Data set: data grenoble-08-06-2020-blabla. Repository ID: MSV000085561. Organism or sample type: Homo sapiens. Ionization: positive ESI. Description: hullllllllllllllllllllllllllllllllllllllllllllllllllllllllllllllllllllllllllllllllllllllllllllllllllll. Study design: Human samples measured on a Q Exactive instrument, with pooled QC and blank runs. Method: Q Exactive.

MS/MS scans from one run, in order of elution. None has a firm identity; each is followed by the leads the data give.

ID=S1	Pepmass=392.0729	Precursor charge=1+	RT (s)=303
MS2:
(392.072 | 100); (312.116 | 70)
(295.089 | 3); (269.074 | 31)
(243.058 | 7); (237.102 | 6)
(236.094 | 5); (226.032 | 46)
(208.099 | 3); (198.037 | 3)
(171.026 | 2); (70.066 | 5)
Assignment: Likely formula C17H17N3O4S2 ([M+H]+, ion C17H18N3O4S2+).

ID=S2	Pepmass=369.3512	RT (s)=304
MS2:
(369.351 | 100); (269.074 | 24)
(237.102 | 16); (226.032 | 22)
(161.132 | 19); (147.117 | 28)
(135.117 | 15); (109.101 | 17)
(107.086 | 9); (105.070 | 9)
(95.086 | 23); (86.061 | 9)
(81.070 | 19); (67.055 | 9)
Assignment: By mass alone: 109.101 C8H13+, 107.086 C8H11+, 105.070 C8H9+, 95.086 C7H11+, 86.061 C4H8NO+, 81.070 C6H9+, 67.055 C5H7+. No formula scored well. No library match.

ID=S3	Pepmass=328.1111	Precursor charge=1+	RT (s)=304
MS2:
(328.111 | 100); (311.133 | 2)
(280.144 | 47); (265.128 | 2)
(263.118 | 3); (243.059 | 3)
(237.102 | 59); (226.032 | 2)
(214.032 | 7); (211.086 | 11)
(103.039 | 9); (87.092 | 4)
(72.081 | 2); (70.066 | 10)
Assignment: Likely formula C17H17N3O2S ([M+H]+, ion C17H18N3O2S+).

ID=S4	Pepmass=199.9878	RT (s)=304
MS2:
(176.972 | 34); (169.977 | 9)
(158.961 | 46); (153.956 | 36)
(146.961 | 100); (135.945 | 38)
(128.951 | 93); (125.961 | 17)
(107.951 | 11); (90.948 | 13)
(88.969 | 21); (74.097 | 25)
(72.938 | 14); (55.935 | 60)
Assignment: Likely inorganic or metal-containing ion.

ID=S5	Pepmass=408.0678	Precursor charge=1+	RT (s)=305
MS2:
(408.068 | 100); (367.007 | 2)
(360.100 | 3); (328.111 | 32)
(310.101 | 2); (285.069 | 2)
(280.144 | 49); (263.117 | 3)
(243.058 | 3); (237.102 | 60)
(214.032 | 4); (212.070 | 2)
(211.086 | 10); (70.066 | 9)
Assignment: Losses from the precursor: SO3 to 328.111. By mass alone: 70.066 C4H8N+. No formula scored well. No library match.

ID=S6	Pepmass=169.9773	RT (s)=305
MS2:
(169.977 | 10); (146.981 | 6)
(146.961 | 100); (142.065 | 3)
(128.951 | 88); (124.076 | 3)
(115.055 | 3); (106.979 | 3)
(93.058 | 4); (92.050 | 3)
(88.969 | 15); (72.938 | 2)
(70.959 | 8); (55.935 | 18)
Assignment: Likely inorganic or metal-containing ion.

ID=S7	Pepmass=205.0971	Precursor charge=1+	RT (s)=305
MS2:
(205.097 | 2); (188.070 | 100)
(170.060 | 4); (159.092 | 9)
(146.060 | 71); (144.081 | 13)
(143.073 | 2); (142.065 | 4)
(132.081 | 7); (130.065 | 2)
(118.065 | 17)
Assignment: [M+H]+ of C11H12N2O2, probably Tryptophan, NC(Cc1c[nH]c2ccccc12)C(=O)O. Class: Indoles and derivatives.
Peaks: 205.097 C11H13N2O2+ precursor; 188.070 C11H10NO2+ (loss of NH3); 170.060 C11H8NO+ (loss of H2O + NH3); 159.092 C10H11N2+ tryptophan immonium; 146.060 C9H8NO+ (loss of C2H5NO); 144.081 C10H10N+ (loss of CH3NO2); 132.081 C9H10N+ from *Cc1c[nH]c2ccccc12; 118.065 C8H8N+ from *c1c[nH]c2ccccc12
Ranked candidates for C11H12N2O2 [M+H]+: Tryptophan, NC(Cc1c[nH]c2ccccc12)C(=O)O 84%; none of these 16%

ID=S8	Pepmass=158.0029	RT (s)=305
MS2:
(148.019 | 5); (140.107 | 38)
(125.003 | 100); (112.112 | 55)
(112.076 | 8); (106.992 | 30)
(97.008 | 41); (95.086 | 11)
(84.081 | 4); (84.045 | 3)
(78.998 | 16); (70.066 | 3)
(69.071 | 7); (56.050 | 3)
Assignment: No formula scored well. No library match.

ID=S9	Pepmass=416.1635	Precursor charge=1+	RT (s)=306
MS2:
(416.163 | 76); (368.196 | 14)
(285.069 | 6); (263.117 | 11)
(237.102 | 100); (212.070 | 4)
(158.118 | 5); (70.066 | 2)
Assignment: Composition C21H26N3O4S+; not identified further.

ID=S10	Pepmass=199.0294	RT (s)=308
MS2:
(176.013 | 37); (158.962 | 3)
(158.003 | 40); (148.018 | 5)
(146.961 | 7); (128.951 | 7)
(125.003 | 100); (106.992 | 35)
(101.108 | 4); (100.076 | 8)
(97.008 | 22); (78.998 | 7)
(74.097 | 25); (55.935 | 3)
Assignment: No formula scored well. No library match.

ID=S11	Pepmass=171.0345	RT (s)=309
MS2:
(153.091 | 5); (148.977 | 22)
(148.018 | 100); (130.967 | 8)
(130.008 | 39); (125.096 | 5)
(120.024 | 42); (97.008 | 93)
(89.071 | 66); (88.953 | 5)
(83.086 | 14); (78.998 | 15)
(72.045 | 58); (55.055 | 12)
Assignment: No formula scored well. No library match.

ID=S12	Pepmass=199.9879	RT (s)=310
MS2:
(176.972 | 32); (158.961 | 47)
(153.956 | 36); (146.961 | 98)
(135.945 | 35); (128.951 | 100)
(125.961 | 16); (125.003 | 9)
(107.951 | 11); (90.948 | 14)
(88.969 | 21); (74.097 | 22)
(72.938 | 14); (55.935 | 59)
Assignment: Likely inorganic or metal-containing ion.

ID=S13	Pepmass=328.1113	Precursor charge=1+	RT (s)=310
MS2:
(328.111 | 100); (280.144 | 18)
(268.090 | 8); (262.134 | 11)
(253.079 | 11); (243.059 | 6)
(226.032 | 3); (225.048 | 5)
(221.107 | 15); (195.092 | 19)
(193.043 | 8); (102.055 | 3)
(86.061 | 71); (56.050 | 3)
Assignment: Likely formula C17H17N3O2S ([M+H]+, ion C17H18N3O2S+).
Peaks: 328.111 C17H18N3O2S+ precursor; 243.059 C13H11N2OS+ (loss of C4H7NO); 225.048 C13H9N2S+ (loss of C4H9NO2); 221.107 C15H13N2+ (loss of C2H5NO2S); 195.092 C13H11N2+ (loss of C4H7NO2S); 193.043 C9H9N2OS+ (loss of C8H9NO); 102.055 C4H8NO2+; 86.061 C4H8NO+; 56.050 C3H6N+
Ranked candidates for C17H17N3O2S [M+H]+: CC(=O)NCCN=C1Nc2ccccc2S(=O)c2ccccc21 (in silico) 16%; none of these 84%

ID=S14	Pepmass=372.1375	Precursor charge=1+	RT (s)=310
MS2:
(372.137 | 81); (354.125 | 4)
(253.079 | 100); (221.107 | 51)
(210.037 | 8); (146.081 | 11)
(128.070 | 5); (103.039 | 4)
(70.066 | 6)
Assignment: Likely formula C19H21N3O3S ([M+H]+, ion C19H22N3O3S+).

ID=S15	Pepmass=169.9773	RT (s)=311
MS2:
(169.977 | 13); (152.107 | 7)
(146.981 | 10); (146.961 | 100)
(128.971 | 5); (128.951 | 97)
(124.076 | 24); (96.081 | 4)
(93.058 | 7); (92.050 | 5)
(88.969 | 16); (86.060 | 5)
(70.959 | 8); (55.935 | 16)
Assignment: Likely inorganic or metal-containing ion.
